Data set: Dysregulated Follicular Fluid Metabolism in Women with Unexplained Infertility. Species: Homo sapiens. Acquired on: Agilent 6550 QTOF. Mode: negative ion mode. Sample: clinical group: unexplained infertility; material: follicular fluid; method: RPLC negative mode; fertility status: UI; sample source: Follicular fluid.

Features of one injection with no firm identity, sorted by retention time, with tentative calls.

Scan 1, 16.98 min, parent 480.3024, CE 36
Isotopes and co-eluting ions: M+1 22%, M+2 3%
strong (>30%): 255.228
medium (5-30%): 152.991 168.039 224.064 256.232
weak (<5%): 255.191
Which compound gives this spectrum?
Tentative composition C23H47NO7P-. Much of the strong signal is not assigned to this ion.

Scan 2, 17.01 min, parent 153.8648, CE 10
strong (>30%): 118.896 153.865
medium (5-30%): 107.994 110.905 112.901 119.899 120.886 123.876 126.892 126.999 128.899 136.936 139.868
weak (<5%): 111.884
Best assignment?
Likely inorganic or metal-containing ion. A better scan would help confirm this.

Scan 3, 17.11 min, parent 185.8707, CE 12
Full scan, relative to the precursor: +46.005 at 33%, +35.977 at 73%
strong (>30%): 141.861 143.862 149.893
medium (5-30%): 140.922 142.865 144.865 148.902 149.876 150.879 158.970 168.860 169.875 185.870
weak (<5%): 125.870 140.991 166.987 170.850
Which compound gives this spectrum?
Likely inorganic or metal-containing ion.

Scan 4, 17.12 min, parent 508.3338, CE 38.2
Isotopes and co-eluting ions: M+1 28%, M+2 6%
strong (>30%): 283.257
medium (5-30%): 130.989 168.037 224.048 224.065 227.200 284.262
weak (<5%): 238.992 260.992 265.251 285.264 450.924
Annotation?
Tentative composition C25H51NO7P-. A better scan would help confirm this.

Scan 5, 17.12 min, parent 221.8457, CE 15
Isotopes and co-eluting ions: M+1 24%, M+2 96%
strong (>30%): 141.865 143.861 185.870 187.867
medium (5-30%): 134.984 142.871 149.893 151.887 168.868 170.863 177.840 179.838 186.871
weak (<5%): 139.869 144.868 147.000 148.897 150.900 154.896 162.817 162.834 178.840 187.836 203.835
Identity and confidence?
Likely inorganic or metal-containing ion.

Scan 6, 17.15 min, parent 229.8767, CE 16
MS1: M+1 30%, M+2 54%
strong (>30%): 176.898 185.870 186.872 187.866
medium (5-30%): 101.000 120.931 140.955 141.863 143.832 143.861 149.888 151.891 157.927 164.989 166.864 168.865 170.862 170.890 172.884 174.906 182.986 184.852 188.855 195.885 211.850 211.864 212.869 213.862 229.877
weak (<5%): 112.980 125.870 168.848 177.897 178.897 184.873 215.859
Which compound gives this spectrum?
Likely inorganic or metal-containing ion.

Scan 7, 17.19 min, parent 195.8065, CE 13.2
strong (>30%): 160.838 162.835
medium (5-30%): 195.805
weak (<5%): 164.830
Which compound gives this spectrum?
Likely inorganic or metal-containing ion.

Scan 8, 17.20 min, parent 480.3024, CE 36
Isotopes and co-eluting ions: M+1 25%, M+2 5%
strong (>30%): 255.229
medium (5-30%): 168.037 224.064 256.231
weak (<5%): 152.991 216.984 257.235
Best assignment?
Tentative composition C23H47NO7P-. Much of the strong signal is not assigned to this ion.

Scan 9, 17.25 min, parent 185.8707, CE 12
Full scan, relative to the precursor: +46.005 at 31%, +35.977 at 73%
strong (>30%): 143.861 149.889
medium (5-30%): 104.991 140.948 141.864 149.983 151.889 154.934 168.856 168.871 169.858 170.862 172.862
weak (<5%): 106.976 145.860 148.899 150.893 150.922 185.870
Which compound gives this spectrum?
Likely inorganic or metal-containing ion.

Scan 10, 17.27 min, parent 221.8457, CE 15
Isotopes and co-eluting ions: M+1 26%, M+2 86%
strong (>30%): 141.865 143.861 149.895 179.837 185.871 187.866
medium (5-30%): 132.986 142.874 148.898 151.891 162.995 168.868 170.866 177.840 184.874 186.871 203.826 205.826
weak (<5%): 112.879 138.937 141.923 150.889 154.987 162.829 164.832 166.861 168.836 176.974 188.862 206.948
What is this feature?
Likely inorganic or metal-containing ion.

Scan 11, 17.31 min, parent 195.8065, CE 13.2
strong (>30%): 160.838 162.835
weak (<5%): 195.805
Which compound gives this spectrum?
Likely inorganic or metal-containing ion.

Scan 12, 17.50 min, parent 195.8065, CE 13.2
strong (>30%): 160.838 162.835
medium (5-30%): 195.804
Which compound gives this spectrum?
Likely inorganic or metal-containing ion.

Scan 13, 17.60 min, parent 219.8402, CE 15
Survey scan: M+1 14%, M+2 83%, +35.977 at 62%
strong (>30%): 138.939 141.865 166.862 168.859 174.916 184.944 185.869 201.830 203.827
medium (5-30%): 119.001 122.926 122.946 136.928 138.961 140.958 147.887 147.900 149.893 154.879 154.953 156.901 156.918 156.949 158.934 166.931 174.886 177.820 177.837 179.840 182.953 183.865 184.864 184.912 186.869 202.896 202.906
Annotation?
Likely inorganic or metal-containing ion. A better scan would help confirm this.

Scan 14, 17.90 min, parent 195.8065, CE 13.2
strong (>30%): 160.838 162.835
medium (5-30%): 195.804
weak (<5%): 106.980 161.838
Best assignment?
Likely inorganic or metal-containing ion.

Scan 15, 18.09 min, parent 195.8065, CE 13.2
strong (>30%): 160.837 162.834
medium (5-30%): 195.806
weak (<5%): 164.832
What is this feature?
Likely inorganic or metal-containing ion.

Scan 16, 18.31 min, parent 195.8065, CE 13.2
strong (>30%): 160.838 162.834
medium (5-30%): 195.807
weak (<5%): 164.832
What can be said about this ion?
Likely inorganic or metal-containing ion.
